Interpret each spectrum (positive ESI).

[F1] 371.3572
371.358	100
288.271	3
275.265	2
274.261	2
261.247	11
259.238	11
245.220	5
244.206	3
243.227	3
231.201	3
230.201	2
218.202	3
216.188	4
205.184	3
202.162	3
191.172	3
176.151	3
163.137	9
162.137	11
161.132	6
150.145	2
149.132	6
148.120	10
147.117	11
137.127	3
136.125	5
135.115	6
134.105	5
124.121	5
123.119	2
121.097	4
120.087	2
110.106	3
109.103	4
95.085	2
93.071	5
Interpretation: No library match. No confident formula. Low-mass fragments fit 149.132 C11H17+, 147.117 C11H15+, 95.085 C7H11+. RT = 10.8 min

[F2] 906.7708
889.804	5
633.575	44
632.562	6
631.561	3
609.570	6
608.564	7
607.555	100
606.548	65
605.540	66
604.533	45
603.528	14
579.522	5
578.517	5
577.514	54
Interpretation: Tentative composition C53H105NNaO8+. This ion alone may not settle the call. (p = 0.73). RT = 10.9 min.
Peaks:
633.575: C39H78NaO4+
632.562: C38H75NNaO4+
608.564: C38H74NO4+
606.548: C38H72NO4+
605.540: C35H73O7+
603.528: C37H72NaO4+
577.514: C35H70NaO4+

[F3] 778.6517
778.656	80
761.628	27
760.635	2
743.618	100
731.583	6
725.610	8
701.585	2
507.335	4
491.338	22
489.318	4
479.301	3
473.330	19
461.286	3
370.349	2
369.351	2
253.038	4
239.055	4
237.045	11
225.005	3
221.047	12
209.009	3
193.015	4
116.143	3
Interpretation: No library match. No confident formula. Neutral losses: NH3 to 761.628, H2O + NH3 to 743.618. RT = 11.8 min

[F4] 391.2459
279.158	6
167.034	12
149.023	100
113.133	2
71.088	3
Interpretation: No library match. Candidate ion formulas, none certain: C23H35O5+ 0.75. Top candidate: [M+H]+ of C23H34O5. If C23H35O5+: assigned ions: 279.158 C16H23O4+, 167.034 C8H7O4+, 149.023 C8H5O3+. RT = 12.3 min

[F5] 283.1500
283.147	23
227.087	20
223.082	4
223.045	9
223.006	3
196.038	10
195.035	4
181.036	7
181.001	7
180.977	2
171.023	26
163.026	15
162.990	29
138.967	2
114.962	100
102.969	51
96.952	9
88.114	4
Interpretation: C12H28O3PS+; most likely C12H27O3PS as [M+H]+. No structure assigned. (p = 0.77). RT = 13.5 min.
Peaks:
283.147: C12H28O3PS+ precursor
227.087: C8H20O3PS+
171.023: C4H12O3PS+
114.962: H4O3PS+

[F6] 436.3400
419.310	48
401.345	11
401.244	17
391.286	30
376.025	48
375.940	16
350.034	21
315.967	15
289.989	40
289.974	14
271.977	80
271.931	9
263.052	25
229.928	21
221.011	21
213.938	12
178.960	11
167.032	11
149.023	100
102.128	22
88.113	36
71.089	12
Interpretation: Tentative composition C26H46NO4+. This spectrum alone may not be enough to confirm it. RT = 17.0 min

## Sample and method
Organism: Homo sapiens
Run details: clinical group: control; material: plasma
Title: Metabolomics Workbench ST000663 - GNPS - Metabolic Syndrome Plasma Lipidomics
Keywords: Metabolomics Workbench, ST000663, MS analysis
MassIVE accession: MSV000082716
